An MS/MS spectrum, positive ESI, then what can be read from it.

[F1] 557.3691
125.0962:999 (C8H13O+)
189.1122:874 (C9H17O4+)
227.1280:799 (C12H19O4+)
277.2159:789 (C18H29O2+)
97.1013:762 (C7H13+)
245.1384:579 (C12H21O5+)
67.0546:392 (C5H7+)
81.0701:386 (C6H9+)
107.0856:377 (C8H11+)
93.0700:344 (C7H9+)
Annotation: Best ion formula, uncertain: C30H53O9+. Another ion of the same compound would help confirm this. Eluted at 269 s.

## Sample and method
Species: Mus musculus
Acquired on: Q Exactive
Study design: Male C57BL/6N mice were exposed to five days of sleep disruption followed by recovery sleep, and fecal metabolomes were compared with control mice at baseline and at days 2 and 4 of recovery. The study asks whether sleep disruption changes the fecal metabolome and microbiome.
Strain: C57BL/6N
Material: feces
Method: C18 UHPLC, Q Exactive, positive mode
Study: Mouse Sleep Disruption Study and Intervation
